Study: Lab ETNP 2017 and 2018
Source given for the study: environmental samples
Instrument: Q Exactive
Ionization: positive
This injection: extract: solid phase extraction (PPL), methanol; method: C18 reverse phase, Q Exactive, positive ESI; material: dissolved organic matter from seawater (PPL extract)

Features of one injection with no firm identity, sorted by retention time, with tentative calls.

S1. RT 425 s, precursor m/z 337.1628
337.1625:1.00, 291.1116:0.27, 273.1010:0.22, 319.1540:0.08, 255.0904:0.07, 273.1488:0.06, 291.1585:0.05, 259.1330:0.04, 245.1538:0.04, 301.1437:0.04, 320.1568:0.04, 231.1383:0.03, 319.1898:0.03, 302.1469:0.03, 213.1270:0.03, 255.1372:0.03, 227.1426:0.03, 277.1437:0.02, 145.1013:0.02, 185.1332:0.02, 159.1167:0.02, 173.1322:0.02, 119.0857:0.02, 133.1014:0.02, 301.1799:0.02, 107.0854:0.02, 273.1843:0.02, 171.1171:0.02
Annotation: Mass differences fit CH2O2 to 291.1585. Small ions: 173.1322 C13H17+, 171.1171 C13H15+, 159.1167 C12H15+, 145.1013 C11H13+, 133.1014 C10H13+, 119.0857 C9H11+, 107.0854 C8H11+.

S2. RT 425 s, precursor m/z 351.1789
351.1785:1.00 precursor, 101.0598:0.16 C5H9O2+, 333.1702:0.14 C19H25O5+ (H2O lost), 287.1647:0.13 C18H23O3+ (CH2O2 + H2O lost), 315.1591:0.09 C19H23O4+ (2 H2O lost), 305.1751:0.07 C18H25O4+ (CH2O2 lost), 259.1694:0.07 C17H23O2+ (C2H4O4 lost), 269.1535:0.05 C18H21O2+ (CH6O4 lost), 171.1167:0.05 C13H15+, 185.1324:0.05 C14H17+, 159.1168:0.05 C12H15+, 245.1543:0.05 C16H21O2+, 145.1012:0.04 C11H13+, 273.1488:0.04 C17H21O3+ (C2H6O3 lost), 157.1012:0.04 C12H13+, 203.1066:0.04 C13H15O2+, 133.1012:0.04 C10H13+, 333.1324:0.04, 173.1325:0.04 C13H17+, 241.1584:0.04 C17H21O+, 227.1423:0.04 C16H19O+, 201.1282:0.03 C14H17O+, 199.1480:0.03 C15H19+, 217.1227:0.03 C14H17O2+, 187.1121:0.03 C13H15O+, 119.0856:0.03 C9H11+, 95.0856:0.03 C7H11+, 107.0855:0.03 C8H11+
Annotation: Ion C19H27O6+, likely [M+H]+ of C19H26O6; structure open.

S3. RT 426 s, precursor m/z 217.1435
135.1168:1.00 C10H15+ (CH6O4 lost), 153.1275:0.59 C10H17O+ (CH2O2 + H2O lost), 217.1433:0.47 precursor, 107.0856:0.26 C8H11+, 97.0648:0.26 C6H9O+, 93.0699:0.21 C7H9+, 95.0856:0.16 C7H11+, 81.0701:0.15 C6H9+, 163.1117:0.11 C11H15O+ (3 H2O lost), 83.0857:0.10 C6H11+, 79.0544:0.10 C6H7+, 111.1168:0.09 C8H15+, 109.1013:0.08 C8H13+, 121.1012:0.08 C9H13+ (C2H8O4 lost), 111.0805:0.08 C7H11O+, 145.1014:0.07 C11H13+ (H8O4 lost), 189.0677:0.05, 199.1325:0.05 C11H19O3+ (H2O lost), 181.1223:0.05 C11H17O2+ (2 H2O lost), 83.0493:0.05 C5H7O+, 85.0648:0.04 C5H9O+, 115.0754:0.03, 119.0855:0.03, 101.0597:0.03, 171.1165:0.03, 133.1010:0.02, 171.1380:0.02, 91.0542:0.02
Annotation: [M+H]+ of C11H20O4; probably Undecanedioic acid, O=C(O)CCCCCCCCCC(=O)O or a near isomer. Class: Fatty Acyls.
Ranked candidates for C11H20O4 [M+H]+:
- Undecanedioic acid, O=C(O)CCCCCCCCCC(=O)O (0.45)
- not listed (0.55)

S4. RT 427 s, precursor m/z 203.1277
125.0961:1.00 C8H13O+ (C2H6O3 lost), 97.1012:0.83 C7H13+, 107.0855:0.31 C8H11+ (C2H8O4 lost), 203.1277:0.30 precursor, 135.0804:0.21 C9H11O+ (CH8O3 lost), 83.0856:0.21 C6H11+, 153.0910:0.15 C9H13O2+ (CH6O2 lost), 79.0544:0.08 C6H7+, 93.0699:0.07 C7H9+, 157.1223:0.06 C9H17O2+ (CH2O2 lost), 81.0700:0.06 C6H9+, 171.1017:0.04 C9H15O3+ (CH4O lost), 139.0516:0.04, 189.1120:0.03, 111.0805:0.03, 148.0568:0.03, 143.1067:0.03, 117.0698:0.02
Annotation: Tentatively COC(=O)CCCCCCCC(=O)O or a related isomer (C10H18O4, [M+H]+).
Ranked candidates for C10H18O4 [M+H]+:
- COC(=O)CCCCCCCC(=O)O (0.39)
- Sebacic acid, O=C(O)CCCCCCCCC(=O)O (0.09)
- not listed (0.52)

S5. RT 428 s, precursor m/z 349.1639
349.1628:1.00 precursor, 331.1541:0.15 C19H23O5+ (H2O lost), 303.1594:0.13 C18H23O4+ (CH2O2 lost), 285.1490:0.11 C18H21O3+ (CH2O2 + H2O lost), 257.1540:0.11 C17H21O2+ (C2H4O4 lost), 331.1909:0.10, 285.1849:0.08, 243.1381:0.07 C16H19O2+, 313.1437:0.07 C19H21O4+ (2 H2O lost), 159.1168:0.06 C12H15+, 119.0859:0.06 C9H11+, 145.1013:0.06 C11H13+, 313.1803:0.06, 271.1334:0.06 C17H19O3+ (C2H6O3 lost), 171.1165:0.06 C13H15+, 225.1278:0.06 C16H17O+, 107.0856:0.05 C8H11+, 289.1435:0.05 C17H21O4+ (C2H4O2 lost), 133.1011:0.05 C10H13+, 197.1323:0.05 C15H17+, 241.1595:0.05 C17H21O+, 173.1320:0.05 C13H17+, 157.1014:0.05 C12H13+, 267.1375:0.05 C18H19O2+ (CH6O4 lost), 185.1322:0.05 C14H17+, 303.1955:0.05, 211.1485:0.04 C16H19+, 239.1432:0.04 C17H19O+
Annotation: Ion C19H25O6+, likely [M+H]+ of C19H24O6; structure open.

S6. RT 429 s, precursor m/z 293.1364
293.1369:1.00 precursor, 275.1645:0.11, 247.1326:0.08, 275.1287:0.07, 159.1171:0.06 C12H15+, 187.1119:0.06 C13H15O+, 247.1696:0.05, 257.1545:0.05, 121.1011:0.05 C9H13+, 173.1328:0.05 C13H17+, 173.0965:0.05 C12H13O+, 145.1012:0.05 C11H13+, 233.1172:0.05 C14H17O3+ (H5NaO2 lost), 201.1277:0.05 C14H17O+ (H5NaO4 lost), 229.1232:0.05, 229.1589:0.05, 133.1010:0.04 C10H13+, 205.1222:0.04 C13H17O2+ (CH5NaO3 lost), 147.1168:0.04 C11H15+, 135.0800:0.04 C9H11O+, 191.1063:0.04 C12H15O2+, 107.0856:0.03 C8H11+, 215.1070:0.03 C14H15O2+ (H7NaO3 lost), 233.1529:0.03, 187.1477:0.03, 163.0756:0.03 C10H11O2+, 131.0858:0.03 C10H11+, 105.0699:0.03 C8H9+
Annotation: Best ion formula, uncertain: C14H22NaO5+. This ion alone may not settle the call.

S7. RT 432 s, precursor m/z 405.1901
405.1893:1.00 precursor, 387.1785:0.15, 359.1857:0.12 C21H27O5+ (CH2O2 lost), 341.1755:0.10 C21H25O4+ (CH2O2 + H2O lost), 369.1696:0.07 C22H25O5+ (2 H2O lost), 299.1643:0.06 C19H23O3+, 159.1170:0.06 C12H15+, 107.0855:0.06 C8H11+, 119.0856:0.05 C9H11+, 281.1542:0.05 C19H21O2+, 95.0855:0.05 C7H11+, 133.1015:0.05 C10H13+, 187.1123:0.05 C13H15O+, 327.1599:0.05 C20H23O4+ (C2H6O3 lost), 295.1693:0.05 C20H23O2+, 195.1169:0.05 C15H15+, 183.1174:0.05 C14H15+, 145.1014:0.05 C11H13+, 323.1647:0.05 C21H23O3+ (CH6O4 lost), 313.1791:0.05 C20H25O3+ (C2H4O4 lost), 157.1011:0.05 C12H13+, 147.0802:0.05 C10H11O+, 173.1324:0.05 C13H17+, 345.1705:0.05 C20H25O5+ (C2H4O2 lost), 171.1166:0.05 C13H15+, 341.1377:0.04 C20H21O5+ (C2H8O2 lost), 173.0963:0.04 C12H13O+, 93.0699:0.04 C7H9+
Annotation: Ion C22H29O7+, likely [M+H]+ of C22H28O7; structure open.

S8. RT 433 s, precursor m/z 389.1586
149.0234:1.00 C8H5O3+, 167.0342:0.10 C8H7O4+, 373.1607:0.08, 355.1529:0.05, 355.1925:0.04, 327.1589:0.04, 345.1696:0.04, 373.2076:0.03, 267.1382:0.03, 309.1857:0.03, 327.1957:0.03, 107.0856:0.03, 285.1481:0.03, 121.1011:0.03, 171.1169:0.03, 309.1477:0.03, 197.1328:0.02, 149.0961:0.02, 145.1013:0.02, 133.1013:0.02, 271.1336:0.02, 185.1321:0.02, 157.1014:0.02, 299.1644:0.02, 131.0854:0.02, 257.1537:0.02, 211.1122:0.02, 95.0855:0.02
Annotation: Best ion formula, uncertain: C19H26NaO7+. A better scan would help confirm this.

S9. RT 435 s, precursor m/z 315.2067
315.2069:1.00 precursor, 212.2009:0.57, 259.1442:0.22 C15H19N2O2+ (C4H8 lost), 300.1832:0.15 C18H24N2O2+•, 242.1778:0.12 C16H22N2+•, 227.1552:0.08 C15H19N2+ (C4H8O2 lost), 200.1307:0.06 C13H16N2+•, 241.1705:0.04 C16H21N2+ (C3H6O2 lost), 244.1208:0.02, 213.1406:0.02, 155.1431:0.02, 269.1537:0.02, 297.1494:0.02, 271.1444:0.02, 226.1109:0.02, 95.0856:0.02, 199.1257:0.01, 145.1008:0.01, 255.1384:0.01, 209.1326:0.01
Annotation: Composition C19H27N2O2+; not identified further. A better scan would help confirm this.

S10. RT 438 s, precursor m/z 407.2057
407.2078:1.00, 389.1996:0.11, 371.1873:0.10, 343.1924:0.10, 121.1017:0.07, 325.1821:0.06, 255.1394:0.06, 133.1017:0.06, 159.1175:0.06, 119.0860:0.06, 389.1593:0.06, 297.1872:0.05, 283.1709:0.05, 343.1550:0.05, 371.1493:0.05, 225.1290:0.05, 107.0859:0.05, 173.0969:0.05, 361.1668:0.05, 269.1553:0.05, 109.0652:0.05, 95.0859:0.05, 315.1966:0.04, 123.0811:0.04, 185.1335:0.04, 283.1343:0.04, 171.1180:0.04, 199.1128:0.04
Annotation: Composition C22H31O7+; not identified further. A better scan would help confirm this.

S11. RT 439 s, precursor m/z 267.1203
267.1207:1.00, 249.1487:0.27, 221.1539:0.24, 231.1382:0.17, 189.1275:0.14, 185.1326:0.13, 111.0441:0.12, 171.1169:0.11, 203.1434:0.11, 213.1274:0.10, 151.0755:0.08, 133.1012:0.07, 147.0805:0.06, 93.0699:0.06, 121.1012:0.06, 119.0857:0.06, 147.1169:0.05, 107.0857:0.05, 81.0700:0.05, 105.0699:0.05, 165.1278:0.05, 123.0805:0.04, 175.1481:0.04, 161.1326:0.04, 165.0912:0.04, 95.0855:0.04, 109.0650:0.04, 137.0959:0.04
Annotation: Best ion formula, uncertain: C12H20NaO5+. A better scan would help confirm this.

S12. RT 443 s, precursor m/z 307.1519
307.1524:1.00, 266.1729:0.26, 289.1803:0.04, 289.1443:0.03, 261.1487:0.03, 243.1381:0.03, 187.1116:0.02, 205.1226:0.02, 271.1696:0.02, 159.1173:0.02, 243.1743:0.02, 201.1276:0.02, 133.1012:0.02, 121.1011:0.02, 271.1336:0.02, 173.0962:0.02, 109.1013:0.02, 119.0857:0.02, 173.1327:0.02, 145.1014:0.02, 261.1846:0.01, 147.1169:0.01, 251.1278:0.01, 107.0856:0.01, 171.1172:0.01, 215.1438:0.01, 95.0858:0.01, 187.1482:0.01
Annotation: Best ion formula, uncertain: C15H24NaO5+. A better scan would help confirm this.

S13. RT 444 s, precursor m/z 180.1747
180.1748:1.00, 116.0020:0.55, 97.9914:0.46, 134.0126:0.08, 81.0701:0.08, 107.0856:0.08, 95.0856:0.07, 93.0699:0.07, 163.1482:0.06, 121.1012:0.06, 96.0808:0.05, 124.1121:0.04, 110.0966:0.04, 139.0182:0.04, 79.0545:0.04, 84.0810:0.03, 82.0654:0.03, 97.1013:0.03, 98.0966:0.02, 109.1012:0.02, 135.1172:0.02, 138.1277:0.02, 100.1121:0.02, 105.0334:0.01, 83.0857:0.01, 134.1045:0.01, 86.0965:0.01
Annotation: Composition C12H22N+; not identified further. A better scan would help confirm this. Some main peaks are unassigned, so the spectrum may be mixed.

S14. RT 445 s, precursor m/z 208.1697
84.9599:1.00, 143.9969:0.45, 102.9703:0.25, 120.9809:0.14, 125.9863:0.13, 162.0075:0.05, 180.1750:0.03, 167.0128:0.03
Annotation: Composition C13H22NO+; not identified further. This ion alone may not settle the call. Some main peaks are unassigned, so the spectrum may be mixed.

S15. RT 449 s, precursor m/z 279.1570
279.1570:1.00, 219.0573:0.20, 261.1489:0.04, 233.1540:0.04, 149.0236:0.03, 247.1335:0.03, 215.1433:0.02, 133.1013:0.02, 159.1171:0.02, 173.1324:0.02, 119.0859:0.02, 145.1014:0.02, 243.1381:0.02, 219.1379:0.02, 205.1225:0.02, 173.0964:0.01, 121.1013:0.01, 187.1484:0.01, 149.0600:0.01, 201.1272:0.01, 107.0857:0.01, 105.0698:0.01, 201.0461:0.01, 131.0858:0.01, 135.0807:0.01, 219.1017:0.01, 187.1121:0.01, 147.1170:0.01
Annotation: Composition C14H24NaO4+; not identified further. This ion alone may not settle the call.
